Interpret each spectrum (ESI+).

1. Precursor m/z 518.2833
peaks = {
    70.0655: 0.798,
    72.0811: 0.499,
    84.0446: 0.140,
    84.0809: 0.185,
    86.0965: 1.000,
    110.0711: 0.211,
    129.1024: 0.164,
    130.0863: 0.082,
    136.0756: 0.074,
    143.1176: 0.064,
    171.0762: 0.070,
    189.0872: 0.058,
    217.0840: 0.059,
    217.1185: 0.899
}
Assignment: Ion C22H40N5O9+, likely [M+H]+ of C22H39N5O9; structure open. A better scan would help confirm this. Confidence 0.73. RT 123 s.
Fragment ions: m/z 217.1185 C9H17N2O4+; m/z 189.0872 C7H13N2O4+; m/z 171.0762 C7H11N2O3+; m/z 143.1176 C7H15N2O+; m/z 136.0756 C8H10NO+; m/z 130.0863 C6H12NO2+; m/z 129.1024 C6H13N2O+; m/z 110.0711 C5H8N3+; m/z 86.0965 C5H12N+; m/z 84.0809 C5H10N+; m/z 84.0446 C4H6NO+; m/z 72.0811 C4H10N+; m/z 70.0655 C4H8N+

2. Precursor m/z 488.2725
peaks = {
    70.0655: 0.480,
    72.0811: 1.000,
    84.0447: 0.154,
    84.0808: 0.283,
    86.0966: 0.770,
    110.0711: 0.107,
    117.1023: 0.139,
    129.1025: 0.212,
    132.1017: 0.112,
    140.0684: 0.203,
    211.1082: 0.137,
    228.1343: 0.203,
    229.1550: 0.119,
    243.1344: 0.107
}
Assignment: Ion C21H38N5O8+, likely [M+H]+ of C21H37N5O8; structure open. Confidence 0.88. RT 124 s.
Fragment ions: m/z 243.1344 C11H19N2O4+; m/z 229.1550 C11H21N2O3+; m/z 228.1343 C10H18N3O3+; m/z 211.1082 C10H15N2O3+; m/z 140.0684 C5H8N4O+•; m/z 132.1017 C6H14NO2+; m/z 129.1025 C6H13N2O+; m/z 117.1023 C5H13N2O+; m/z 110.0711 C5H8N3+; m/z 86.0966 C5H12N+; m/z 84.0808 C5H10N+; m/z 84.0447 C4H6NO+; m/z 72.0811 C4H10N+; m/z 70.0655 C4H8N+
Chance of each structure for C21H37N5O8 [M+H]+: 0.09 CC(C)CC(NC(=O)C(CCC(=O)O)NC(=O)C(CCC(N)=O)NC(=O)C(N)C(C)C)C(=O)O (in silico); 0.04 CCC(C)C(NC(=O)C(CCC(=O)O)NC(=O)C(CCC(N)=O)NC(=O)C(N)C(C)C)C(=O)O (in silico); 0.87 something else

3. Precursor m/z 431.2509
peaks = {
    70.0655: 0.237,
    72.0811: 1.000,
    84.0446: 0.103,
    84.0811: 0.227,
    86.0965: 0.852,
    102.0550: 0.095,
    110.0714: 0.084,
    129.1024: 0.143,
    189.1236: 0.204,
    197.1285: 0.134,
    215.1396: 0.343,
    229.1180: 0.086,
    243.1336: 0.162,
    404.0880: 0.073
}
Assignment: Tentatively CCC(C)C(N)C(=O)NC(C)C(=O)NC(C(=O)NC(CCC(=O)O)C(=O)O)C(C)C or a related isomer (C19H34N4O7, [M+H]+). Confidence 0.51. RT 124 s.
Fragment ions: m/z 243.1336 C11H19N2O4+; m/z 229.1180 C10H17N2O4+; m/z 215.1396 C10H19N2O3+; m/z 197.1285 C10H17N2O2+; m/z 189.1236 C8H17N2O3+; m/z 129.1024 C6H13N2O+; m/z 110.0714 C5H8N3+; m/z 102.0550 C4H8NO2+; m/z 86.0965 C5H12N+; m/z 84.0811 C5H10N+; m/z 84.0446 C4H6NO+; m/z 72.0811 C4H10N+; m/z 70.0655 C4H8N+
